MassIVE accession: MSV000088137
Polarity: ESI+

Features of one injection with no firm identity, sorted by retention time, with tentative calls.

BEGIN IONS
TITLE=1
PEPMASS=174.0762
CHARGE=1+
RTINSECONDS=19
72.0810 999 C4H10N+ (C3H2O4 lost)
128.0708 973 C6H10NO2+ (CH2O2 lost)
129.1024 666
118.0864 568 C5H12NO2+ (C2O2 lost)
156.0656 505 C7H10NO3+ (H2O lost)
174.0763 213 C7H12NO4+ (precursor)
84.0445 204 C4H6NO+ (C3H6O3 lost)
116.0707 166 C5H10NO2+ (C2H2O2 lost)
70.0654 159 C4H8N+ (C3H4O4 lost)
82.0652 159 C5H8N+ (C2H4O4 lost)
159.0764 129
128.1072 107
114.0551 96 C5H8NO2+ (C2H4O2 lost)
116.0054 83
113.0710 78
129.0741 70
86.0965 54 C5H12N+ (C2O4 lost)
84.0809 49 C5H10N+ (C2H2O4 lost)
END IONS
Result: Ion C7H12NO4+, likely [M+H]+ of C7H11NO4; structure open. Confidence 0.81.

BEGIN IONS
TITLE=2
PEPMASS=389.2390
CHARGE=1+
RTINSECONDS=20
129.1025 999 C6H13N2O+
84.0809 902 C5H10N+
149.0235 875 C8H5O3+
86.0965 450 C5H12N+
147.1131 442 C6H15N2O2+
130.0866 429 C6H12NO2+
389.2372 237 C17H33N4O6+ (precursor)
371.2289 236 C17H31N4O5+ (H2O lost)
215.1391 173 C10H19N2O3+ (C7H14N2O3 lost)
197.1290 142 C10H17N2O2+ (C7H16N2O4 lost)
72.0811 136 C4H10N+
70.0655 132 C4H8N+
71.0859 131 C5H11+
132.1023 112 C6H14NO2+
57.0704 107 C4H9+
84.0444 103 C4H6NO+
136.0761 99 C8H10NO+
116.0707 96 C5H10NO2+
END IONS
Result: [M+H]+ of C17H32N4O6; a weak lead is Lys-Glu-Ile, CCC(C)C(NC(=O)C(CCC(=O)O)NC(=O)C(N)CCCCN)C(=O)O or something close to it. A better scan would help confirm this. Confidence 0.51.

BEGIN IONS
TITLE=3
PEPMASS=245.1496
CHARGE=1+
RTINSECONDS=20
245.1496 999 C11H21N2O4+ (precursor)
86.0965 472 C5H12N+ (C6H9NO4 lost)
116.0707 359 C5H10NO2+ (C6H11NO2 lost)
183.1132 313 C9H15N2O2+ (C2H6O2 lost)
228.1342 276
72.0811 260 C4H10N+ (C7H11NO4 lost)
84.0445 228 C4H6NO+ (C7H15NO3 lost)
70.0654 195 C4H8N+ (C7H13NO4 lost)
229.1183 186 C10H17N2O4+ (CH4 lost)
118.0864 140 C5H12NO2+ (C6H9NO2 lost)
227.1026 138
83.0605 96 C4H7N2+ (C7H14O4 lost)
129.1025 95 C6H13N2O+ (C5H8O3 lost)
60.0812 94 C3H10N+ (C8H11NO4 lost)
84.0809 81 C5H10N+ (C6H11NO4 lost)
100.0757 63 C5H10NO+ (C6H11NO3 lost)
113.0347 57 C4H5N2O2+ (C7H16O2 lost)
182.1292 49
END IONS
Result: Ion C11H21N2O4+, likely [M+H]+ of C11H20N2O4; structure open. Likely class: Carboxylic acids and derivatives. Confidence 0.75.

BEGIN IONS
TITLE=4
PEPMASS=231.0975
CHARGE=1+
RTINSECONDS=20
116.0708 999 C5H10NO2+ (C4H5NO3 lost)
86.0965 519 C5H12N+ (C4H3NO5 lost)
70.0655 478 C4H8N+ (C5H7NO5 lost)
185.0924 407 C8H13N2O3+ (CH2O2 lost)
152.0708 289 C8H10NO2+ (CH5NO3 lost)
231.0976 239 C9H15N2O5+ (precursor)
198.0765 202
70.0291 153 C3H4NO+ (C6H11NO4 lost)
72.0811 145 C4H10N+ (C5H5NO5 lost)
127.0868 140 C6H11N2O+ (C3H4O4 lost)
100.0757 112 C5H10NO+ (C4H5NO4 lost)
173.0923 104 C7H13N2O3+ (C2H2O2 lost)
87.0554 100 C3H7N2O+ (C6H8O4 lost)
74.0239 89 C2H4NO2+ (C7H11NO3 lost)
117.0741 64
88.0394 63 C3H6NO2+ (C6H9NO3 lost)
84.0809 62 C5H10N+ (C4H5NO5 lost)
196.0609 61 C9H10NO4+ (H2O + NH3 lost)
END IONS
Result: [M+H]+ of C9H14N2O5; a weak lead is Aspartyl-proline, NC(CC(=O)O)C(=O)N1CCCC1C(=O)O or something close to it. Likely class: Carboxylic acids and derivatives. Confidence 0.50.
Possible structures for C9H14N2O5 [M+H]+ (probability): 0.36 Aspartyl-proline, NC(CC(=O)O)C(=O)N1CCCC1C(=O)O; 0.64 other

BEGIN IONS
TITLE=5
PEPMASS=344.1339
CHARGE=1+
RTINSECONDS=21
326.1232 999 C15H20NO7+ (H2O lost)
84.0809 791 C5H10N+
308.1129 628 C15H18NO6+ (2 H2O lost)
129.1024 588
70.0654 553 C4H8N+
116.0707 475 C5H10NO2+
165.0547 456 C9H9O3+ (C6H13NO5 lost)
280.1178 454 C14H18NO5+ (CH2O2 + H2O lost)
86.0965 398 C5H12N+
136.0760 395 C8H10NO+
182.0815 388 C9H12NO3+ (C6H10O5 lost)
148.0759 384 C9H10NO+ (C6H12O7 lost)
175.1190 321
121.0649 296 C8H9O+
158.0812 282 C7H12NO3+ (C8H10O5 lost)
72.0810 260 C4H10N+
327.1270 220
143.1181 212
END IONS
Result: [M+H]+ of C15H21NO8; probably N-Fructosyl tyrosine, O=C(O)C(Cc1ccc(O)cc1)NCC1(O)OC(CO)C(O)C1O or a near isomer. Likely class: Carboxylic acids and derivatives. Confidence 0.85.
Possible structures for C15H21NO8 [M+H]+ (probability): 0.26 N-Fructosyl tyrosine, O=C(O)C(Cc1ccc(O)cc1)NCC1(O)OC(CO)C(O)C1O; 0.15 N-(1-deoxy-fructopyranos-1-yl)-tyrosine betaine, O=C(O)C(Cc1ccc(O)cc1)NCC1(O)OCC(O)C(O)C1O; 0.03 O=C(O)C(Cc1ccc(O)cc1)NCC(=O)C(O)C(O)C(O)CO; 0.56 other

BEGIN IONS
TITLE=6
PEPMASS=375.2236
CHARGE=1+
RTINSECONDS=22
84.0809 999 C5H10N+
129.1025 684 C6H13N2O+
86.0965 595 C5H12N+
130.0866 546 C6H12NO2+
147.1130 467 C6H15N2O2+
201.1238 418 C9H17N2O3+ (C7H14N2O3 lost)
132.1022 291 C6H14NO2+
375.2229 253 C16H31N4O6+ (precursor)
133.0610 235 C4H9N2O3+
72.0810 212 C4H10N+
260.1970 197 C12H26N3O3+ (C4H5NO3 lost)
116.0708 170 C5H10NO2+
183.1130 147 C9H15N2O2+ (C7H16N2O4 lost)
148.0607 117 C5H10NO4+
84.0445 114 C4H6NO+
70.0654 97 C4H8N+
130.0504 88 C5H8NO3+
215.1393 86 C10H19N2O3+ (C6H12N2O3 lost)
END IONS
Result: Ion C16H31N4O6+, likely [M+H]+ of C16H30N4O6; structure open. Likely class: Polypeptides. Confidence 0.89.
Possible structures for C16H30N4O6 [M+H]+ (probability): 0.27 aspartylleucyllysine, CC(C)CC(NC(=O)C(N)CC(=O)O)C(=O)NC(CCCCN)C(=O)O; 0.06 aspartylisoleucyllysine, CCC(C)C(NC(=O)C(N)CC(=O)O)C(=O)NC(CCCCN)C(=O)O; 0.04 leucylaspartyllysine, CC(C)CC(N)C(=O)NC(CC(=O)O)C(=O)NC(CCCCN)C(=O)O; 0.63 other

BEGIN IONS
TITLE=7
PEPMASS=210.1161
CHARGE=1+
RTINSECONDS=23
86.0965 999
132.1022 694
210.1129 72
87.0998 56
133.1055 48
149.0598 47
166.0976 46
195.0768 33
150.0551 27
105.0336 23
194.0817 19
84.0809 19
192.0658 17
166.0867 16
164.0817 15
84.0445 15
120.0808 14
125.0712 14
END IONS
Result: Candidate ion formulas, none certain: C8H20NO3S+ 0.51. Top candidate: [M+H]+ of C8H19NO3S. Under C8H20NO3S+: fragment formulas: 132.1022 C6H14NO2+, 86.0965 C5H12N+. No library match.

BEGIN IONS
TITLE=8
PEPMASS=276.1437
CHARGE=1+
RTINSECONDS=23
138.0553 999 C7H8NO2+ (C5H14O4 lost)
230.1387 486 C11H20NO4+ (CH2O2 lost)
86.0965 463 C5H12N+ (C7H10O6 lost)
258.1335 436 C12H20NO5+ (H2O lost)
276.1442 314 C12H22NO6+ (precursor)
126.0552 252 C6H8NO2+ (C6H14O4 lost)
86.0601 221 C4H8NO+ (C8H14O5 lost)
132.1022 214 C6H14NO2+ (C6H8O4 lost)
144.0658 214 C6H10NO3+ (C6H12O3 lost)
88.0394 199 C3H6NO2+ (C9H16O4 lost)
131.0818 185
143.1181 178
84.0809 176 C5H10N+ (C7H12O6 lost)
212.1285 175 C11H18NO3+ (CH2O2 + H2O lost)
72.0811 171 C4H10N+
84.0445 170 C4H6NO+ (C8H16O5 lost)
168.0656 139
113.0710 123
END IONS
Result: Ion formula C12H22NO6+; adduct and structure open. A better scan would help confirm this. Confidence 0.91.

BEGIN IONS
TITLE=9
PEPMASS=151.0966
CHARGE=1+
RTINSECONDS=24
89.0597 999 C4H9O2+ (C2H6O2 lost)
110.0350 237
121.0650 101
128.0195 92
128.0457 74
134.0967 68
90.0631 50
100.0244 40
151.0965 30 C6H15O4+ (precursor)
136.0144 30
56.0500 30
104.0529 27
61.0111 26
110.0089 23
107.0704 23
133.0321 22
133.0861 21
106.0653 18
END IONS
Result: Ion C6H15O4+, likely [M+H]+ of C6H14O4; structure open. A better scan would help confirm this. Confidence 0.92.
Possible structures for C6H14O4 [M+H]+ (probability): 0.47 Triethylene glycol, OCCOCCOCCO; 0.53 other

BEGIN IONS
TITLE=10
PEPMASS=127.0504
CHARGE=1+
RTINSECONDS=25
127.0504 999 C5H7N2O2+ (precursor)
110.0238 228 C5H4NO2+ (NH3 lost)
84.0445 97 C4H6NO+ (HNCO lost)
84.9598 84
82.0653 69
109.0398 61 C5H5N2O+ (H2O lost)
100.0757 32
109.0285 28
100.0244 28
86.0601 27
81.0337 25
108.0445 23
105.0034 20
62.0189 19
69.0338 19 C4H5O+ (CH2N2O lost)
56.0500 18 C3H6N+ (C2HNO2 lost)
82.0289 17 C4H4NO+ (CH3NO lost)
110.0602 15
END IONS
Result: [M+H]+ of C5H6N2O2, probably Thymine, Cc1cnc(O)nc1O. Likely class: Diazines. Confidence 0.85.
Possible structures for C5H6N2O2 [M+H]+ (probability): 0.85 Thymine, Cc1cnc(O)nc1O; 0.15 other

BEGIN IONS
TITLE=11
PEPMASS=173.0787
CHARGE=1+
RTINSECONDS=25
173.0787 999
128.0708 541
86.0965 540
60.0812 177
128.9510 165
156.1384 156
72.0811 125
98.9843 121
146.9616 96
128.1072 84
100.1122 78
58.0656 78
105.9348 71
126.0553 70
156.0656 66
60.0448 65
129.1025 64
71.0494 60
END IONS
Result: Likely inorganic or metal-containing ion. A better scan would help confirm this. Confidence 0.78.

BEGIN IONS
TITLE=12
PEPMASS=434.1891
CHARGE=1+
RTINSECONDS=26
434.1888 999 C17H32N5O4S2+ (precursor)
72.0811 770 C4H10N+
84.0809 471 C5H10N+
169.0973 434 C8H13N2O2+
201.0697 246
217.1546 189 C10H21N2O3+
127.0869 184 C6H11N2O+
112.0507 174 C4H6N3O+
70.0654 170 C4H8N+
130.0865 137 C6H12NO2+
86.0965 124 C5H12N+
323.1568 104 C12H27N4O2S2+ (C5H5NO2 lost)
304.1173 83
110.0713 82 C5H8N3+
240.1704 80 C12H22N3O2+ (C5H10N2O2S2 lost)
81.0336 75 C5H5O+
84.0445 73 C4H6NO+
73.0844 68
END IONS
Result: Ion C17H32N5O4S2+, likely [M+H]+ of C17H31N5O4S2; structure open. A better scan would help confirm this. Confidence 0.81.

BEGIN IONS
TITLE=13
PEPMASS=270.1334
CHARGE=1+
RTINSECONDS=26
252.1231 999 C13H18NO4+ (H2O lost)
121.0650 810 C8H9O+ (C5H11NO4 lost)
112.0507 240
84.0809 234 C5H10N+ (C8H10O5 lost)
270.1317 195 C13H20NO5+ (precursor)
136.0622 182
132.0658 154 C5H10NO3+ (C8H10O2 lost)
210.0875 153
153.0410 146
253.1282 133
70.0655 130 C4H8N+
226.0710 112 C10H12NO5+ (C3H8 lost)
206.0926 100
224.1031 98
252.0981 96
81.0337 96 C5H5O+ (C8H15NO4 lost)
116.0708 84 C5H10NO2+ (C8H10O3 lost)
86.0965 69 C5H12N+ (C8H8O5 lost)
END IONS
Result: Best ion formula, uncertain: C13H20NO5+. A better scan would help confirm this. Confidence 0.73.

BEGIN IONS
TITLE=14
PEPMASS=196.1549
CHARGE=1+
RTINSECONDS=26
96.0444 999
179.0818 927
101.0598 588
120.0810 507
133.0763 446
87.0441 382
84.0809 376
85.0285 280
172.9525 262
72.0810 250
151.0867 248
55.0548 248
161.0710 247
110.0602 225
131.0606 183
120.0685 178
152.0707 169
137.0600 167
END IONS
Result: Formula: undetermined. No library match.

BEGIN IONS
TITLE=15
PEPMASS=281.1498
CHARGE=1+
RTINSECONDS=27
281.1495 999 C14H21N2O4+ (precursor)
136.0621 819
84.0809 430 C5H10N+ (C9H11NO4 lost)
123.0555 302 C6H7N2O+ (C8H14O3 lost)
130.0866 256 C6H12NO2+ (C8H9NO2 lost)
74.0603 103 C3H8NO+
70.0654 93 C4H8N+
96.0444 88 C5H6NO+ (C9H15NO3 lost)
86.0965 80 C5H12N+ (C9H9NO4 lost)
182.0815 67 C9H12NO3+ (C5H9NO lost)
85.0649 65 C5H9O+ (C9H12N2O3 lost)
238.1185 65
152.0708 63 C8H10NO2+ (C6H11NO2 lost)
140.1074 60 C8H14NO+ (C6H7NO3 lost)
150.0776 56
72.0810 53 C4H10N+
120.0810 51 C8H10N+ (C6H11NO4 lost)
81.0337 51 C5H5O+
END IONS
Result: Ion C14H21N2O4+, likely [M+H]+ of C14H20N2O4; structure open. A better scan would help confirm this. Confidence 0.82.
Possible structures for C14H20N2O4 [M+H]+ (probability): 0.17 Val-Tyr, CC(C)C(N)C(=O)NC(Cc1ccc(O)cc1)C(=O)O; 0.09 Tyrosyl-Valine, CC(C)C(NC(=O)C(N)Cc1ccc(O)cc1)C(=O)O; 0.74 other

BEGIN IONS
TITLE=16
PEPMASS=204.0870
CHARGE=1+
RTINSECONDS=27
130.0502 999 C5H8NO3+ (C3H6O2 lost)
158.1176 414
84.0445 376 C4H6NO+ (C4H8O4 lost)
148.0606 340 C5H10NO4+ (C3H4O lost)
102.0550 229 C4H8NO2+ (C4H6O3 lost)
144.0657 160 C6H10NO3+ (C2H4O2 lost)
86.0965 142 C5H12N+ (C3H2O5 lost)
84.0809 98 C5H10N+ (C3H4O5 lost)
186.0586 87
88.0393 74 C3H6NO2+ (C5H8O3 lost)
98.0601 60 C5H8NO+ (C3H6O4 lost)
108.0445 59 C6H6NO+ (C2H8O4 lost)
131.0535 59
57.0340 57 C3H5O+ (C5H9NO4 lost)
70.0654 56 C4H8N+ (C4H6O5 lost)
86.0601 48 C4H8NO+ (C4H6O4 lost)
158.0813 47 C7H12NO3+ (CH2O2 lost)
90.0550 43 C3H8NO2+ (C5H6O3 lost)
END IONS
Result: [M+H]+ of C8H13NO5; a weak lead is 2-(propanoylamino)pentanedioic acid, CCC(=O)NC(CCC(=O)O)C(=O)O or something close to it. Likely class: Carboxylic acids and derivatives. Confidence 0.59.
Possible structures for C8H13NO5 [M+H]+ (probability): 0.42 2-(propanoylamino)pentanedioic acid, CCC(=O)NC(CCC(=O)O)C(=O)O; 0.58 other

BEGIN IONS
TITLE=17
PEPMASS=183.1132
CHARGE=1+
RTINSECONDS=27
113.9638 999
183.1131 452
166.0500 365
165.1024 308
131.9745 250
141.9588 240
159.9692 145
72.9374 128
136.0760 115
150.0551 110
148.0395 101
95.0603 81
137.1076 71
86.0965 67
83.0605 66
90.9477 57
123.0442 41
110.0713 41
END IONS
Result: Best ion formula, uncertain: C9H15N2O2+. Another ion of the same compound would help confirm this. Some main peaks are unassigned, so the spectrum may be mixed.

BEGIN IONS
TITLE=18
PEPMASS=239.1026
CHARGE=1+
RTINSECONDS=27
140.0345 999 C6H6NO3+ (C5H9NO lost)
136.0760 600 C8H10NO+ (C3H5NO3 lost)
182.0815 353 C9H12NO3+ (C2H3NO lost)
165.0547 294 C9H9O3+ (C2H6N2O lost)
84.0809 291 C5H10N+ (C6H5NO4 lost)
101.0598 219 C5H9O2+ (C6H6N2O2 lost)
193.0978 209 C10H13N2O2+ (CH2O2 lost)
111.0441 132 C6H7O2+ (C5H8N2O2 lost)
152.0708 129 C8H10NO2+ (C3H5NO2 lost)
239.1027 127 C11H15N2O4+ (precursor)
130.0866 121 C6H12NO2+ (C5H3NO2 lost)
55.0547 119 C4H7+ (C7H8N2O4 lost)
193.9306 115
87.0441 112 C4H7O2+ (C7H8N2O2 lost)
105.0336 111 C7H5O+ (C4H10N2O3 lost)
129.1025 102
70.0654 101 C4H8N+ (C7H7NO4 lost)
86.0965 100 C5H12N+ (C6H3NO4 lost)
END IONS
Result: [M+H]+ of C11H14N2O4; a weak lead is Gly-Tyr, NCC(=O)NC(Cc1ccc(O)cc1)C(=O)O or something close to it. Likely class: Carboxylic acids and derivatives. Confidence 0.63.
Possible structures for C11H14N2O4 [M+H]+ (probability): 0.63 Gly-Tyr, NCC(=O)NC(Cc1ccc(O)cc1)C(=O)O; 0.37 other

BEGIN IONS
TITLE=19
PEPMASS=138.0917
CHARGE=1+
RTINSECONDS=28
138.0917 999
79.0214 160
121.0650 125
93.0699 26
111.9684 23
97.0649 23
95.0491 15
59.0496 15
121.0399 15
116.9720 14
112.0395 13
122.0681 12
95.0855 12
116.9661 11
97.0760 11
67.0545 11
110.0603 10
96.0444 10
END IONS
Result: Best ion formula, uncertain: C8H12NO+. A better scan would help confirm this.

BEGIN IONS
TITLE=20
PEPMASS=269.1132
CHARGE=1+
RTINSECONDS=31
153.0408 999
84.0809 416 C5H10N+ (C7H7NO5 lost)
269.1122 401 C12H17N2O5+ (precursor)
70.0654 194 C4H8N+ (C8H9NO5 lost)
251.1025 170 C12H15N2O4+ (H2O lost)
209.0923 163 C10H13N2O3+ (C2H4O2 lost)
72.0811 144 C4H10N+ (C8H7NO5 lost)
99.0441 140 C5H7O2+ (C7H10N2O3 lost)
155.0427 140
162.0913 131 C10H12NO+ (C2H5NO4 lost)
110.0713 119
86.0965 117 C5H12N+ (C7H5NO5 lost)
252.1228 116
223.1080 112 C11H15N2O3+ (CH2O2 lost)
120.0810 109 C8H10N+ (C4H7NO5 lost)
117.0547 100 C5H9O3+ (C7H8N2O2 lost)
130.0866 94 C6H12NO2+ (C6H5NO3 lost)
121.0649 90 C8H9O+ (C4H8N2O4 lost)
END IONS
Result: Ion C12H17N2O5+, likely [M+H]+ of C12H16N2O5; structure open. Likely class: Carboxylic acids and derivatives. Confidence 0.82.

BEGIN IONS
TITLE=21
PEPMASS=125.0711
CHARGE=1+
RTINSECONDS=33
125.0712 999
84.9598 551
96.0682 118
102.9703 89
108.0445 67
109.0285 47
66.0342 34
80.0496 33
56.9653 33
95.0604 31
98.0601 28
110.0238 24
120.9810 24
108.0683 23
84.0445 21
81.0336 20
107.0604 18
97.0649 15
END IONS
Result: Ion C6H9N2O+, likely [M+H]+ of C6H8N2O; structure open.

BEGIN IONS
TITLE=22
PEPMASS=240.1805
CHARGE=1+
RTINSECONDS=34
195.1231 999 C8H19O5+ (C2H7N lost)
89.0597 504 C4H9O2+ (C6H17NO3 lost)
133.0862 266
84.0809 163
86.0601 145
210.0875 110
196.0611 101
152.0707 97
140.0346 92
224.0903 82
222.1128 72
153.0524 64
225.1597 63
196.1264 62
95.0491 62 C6H7O+ (C4H19NO4 lost)
70.0654 61
193.9305 60
112.0367 60
END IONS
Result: [M+NH4]+ of C10H22O5; best candidate, uncertain: 3,6,9,12-Tetraoxatetradecan-1-ol, CCOCCOCCOCCOCCO. Likely class: Organooxygen compounds. A better scan would help confirm this. Confidence 0.55.
Possible structures for C10H22O5 [M+NH4]+ (probability): 0.55 3,6,9,12-Tetraoxatetradecan-1-ol, CCOCCOCCOCCOCCO; 0.45 other

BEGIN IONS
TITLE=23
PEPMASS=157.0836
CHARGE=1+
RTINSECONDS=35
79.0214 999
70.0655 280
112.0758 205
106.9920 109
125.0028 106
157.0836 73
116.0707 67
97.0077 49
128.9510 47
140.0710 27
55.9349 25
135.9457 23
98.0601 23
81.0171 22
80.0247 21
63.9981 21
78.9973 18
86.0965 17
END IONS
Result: By mass alone: 116.0707 C5H10NO2+, 112.0758 C6H10NO+. Formula: undetermined. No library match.

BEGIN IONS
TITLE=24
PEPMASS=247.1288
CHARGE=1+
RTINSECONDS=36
184.0430 999
230.0482 902
116.0708 882 C5H10NO2+ (C5H9NO3 lost)
86.0965 803 C5H12N+ (C5H7NO5 lost)
104.0529 584
201.1238 559 C9H17N2O3+ (CH2O2 lost)
132.1022 479 C6H14NO2+ (C4H5NO3 lost)
88.0393 404 C3H6NO2+ (C7H13NO3 lost)
141.1025 332 C7H13N2O+ (C3H6O4 lost)
166.0864 294 C9H12NO2+ (CH7NO3 lost)
212.0920 287 C10H14NO4+ (H2O + NH3 lost)
56.0500 246 C3H6N+ (C7H13NO5 lost)
83.0605 221 C4H7N2+ (C6H12O5 lost)
70.0654 175 C4H8N+ (C6H11NO5 lost)
158.0271 151
187.1080 149 C8H15N2O3+ (C2H4O2 lost)
72.0810 120 C4H10N+ (C6H9NO5 lost)
229.1182 120 C10H17N2O4+ (H2O lost)
END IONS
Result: Ion C10H19N2O5+, likely [M+H]+ of C10H18N2O5; structure open. Likely class: Carboxylic acids and derivatives. Confidence 1.00.
Possible structures for C10H18N2O5 [M+H]+ (probability): 0.17 Asp-Ile, CCC(C)C(NC(=O)C(N)CC(=O)O)C(=O)O; 0.07 aspartylleucine, CC(C)CC(NC(=O)C(N)CC(=O)O)C(=O)O; 0.76 other

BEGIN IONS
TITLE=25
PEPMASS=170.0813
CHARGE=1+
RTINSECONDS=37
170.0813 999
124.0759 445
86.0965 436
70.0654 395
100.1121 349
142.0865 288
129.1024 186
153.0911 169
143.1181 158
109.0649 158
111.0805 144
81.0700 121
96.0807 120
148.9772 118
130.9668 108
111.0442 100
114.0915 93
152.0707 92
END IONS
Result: Mass differences fit H2O to 152.0707, CO to 142.0865, CH2O2 to 124.0759, C2H2O3 to 96.0807. Candidate ion formulas, none certain: C8H12NO3+ 0.85. Top candidate: [M+H]+ of C8H11NO3. Under C8H12NO3+: fragments: 152.0707 C8H10NO2+, 142.0865 C7H12NO2+, 124.0759 C7H10NO+, 114.0915 C6H12NO+, 111.0805 C7H11O+, 111.0442 C6H7O2+, 109.0649 C7H9O+, 96.0807 C6H10N+, 86.0965 C5H12N+, 81.0700 C6H9+, 70.0654 C4H8N+. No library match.
